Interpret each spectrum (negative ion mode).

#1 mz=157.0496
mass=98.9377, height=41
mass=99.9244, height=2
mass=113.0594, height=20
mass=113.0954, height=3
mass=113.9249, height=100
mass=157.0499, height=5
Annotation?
Likely inorganic or metal-containing ion. Confidence 0.80. The spectrum may be mixed. Observed at 14.6 min. Energy setting: 21.5.

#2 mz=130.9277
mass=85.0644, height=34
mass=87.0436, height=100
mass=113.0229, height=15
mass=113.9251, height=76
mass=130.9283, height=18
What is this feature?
Likely inorganic or metal-containing ion. A better scan would help confirm this. Confidence 0.78. The spectrum may be mixed. Observed at 14.6 min. Energy setting: 21.5.

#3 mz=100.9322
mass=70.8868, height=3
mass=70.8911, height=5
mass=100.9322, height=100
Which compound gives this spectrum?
Likely inorganic or metal-containing ion. A better scan would help confirm this. Confidence 0.77. Observed at 14.6 min. Energy setting: 21.5.

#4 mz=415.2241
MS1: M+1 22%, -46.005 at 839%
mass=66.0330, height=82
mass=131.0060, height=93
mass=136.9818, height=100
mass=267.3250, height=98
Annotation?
Tentative composition C23H31N2O5-. Another ion of the same compound would help confirm this. Some main peaks are unassigned, so the spectrum may be mixed. Observed at 14.6 min. Energy setting: 21.5.

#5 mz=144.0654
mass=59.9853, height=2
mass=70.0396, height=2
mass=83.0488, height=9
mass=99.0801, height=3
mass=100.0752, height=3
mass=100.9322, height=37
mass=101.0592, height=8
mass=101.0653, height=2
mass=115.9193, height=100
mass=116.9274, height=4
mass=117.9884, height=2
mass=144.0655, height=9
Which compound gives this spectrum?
Likely inorganic or metal-containing ion. Confidence 0.80. Observed at 14.6 min. Energy setting: 21.5.

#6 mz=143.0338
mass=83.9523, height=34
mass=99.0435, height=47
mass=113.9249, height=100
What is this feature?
Likely inorganic or metal-containing ion. A better scan would help confirm this. Confidence 0.78. The spectrum may be mixed. Observed at 14.6 min. Energy setting: 21.5.

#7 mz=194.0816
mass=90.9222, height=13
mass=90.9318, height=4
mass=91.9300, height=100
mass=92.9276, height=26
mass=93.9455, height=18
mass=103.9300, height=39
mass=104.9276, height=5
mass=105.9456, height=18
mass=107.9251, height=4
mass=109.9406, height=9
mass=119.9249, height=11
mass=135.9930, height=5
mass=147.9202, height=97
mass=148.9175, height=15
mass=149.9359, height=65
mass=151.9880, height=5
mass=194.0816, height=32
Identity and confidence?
Likely inorganic or metal-containing ion. Confidence 0.80. The spectrum may be mixed. Observed at 14.6 min. Energy setting: 21.5.

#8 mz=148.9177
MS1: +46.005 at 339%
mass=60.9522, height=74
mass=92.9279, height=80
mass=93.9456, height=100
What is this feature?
Likely inorganic or metal-containing ion. A better scan would help confirm this. Confidence 0.78. Observed at 14.6 min. Energy setting: 21.5.

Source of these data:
Sample origin: Solanum lycopersicum
MS platform: Thermo Q Exactive Plus Orbitrap
Study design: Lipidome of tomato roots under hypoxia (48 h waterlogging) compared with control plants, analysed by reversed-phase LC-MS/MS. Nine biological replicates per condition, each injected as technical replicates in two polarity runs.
Treatment: control (no waterlogging)
Material: roots
Method: C30 reversed phase, negative mode
Extract: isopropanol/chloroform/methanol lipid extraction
Strain: Moneymaker
Study: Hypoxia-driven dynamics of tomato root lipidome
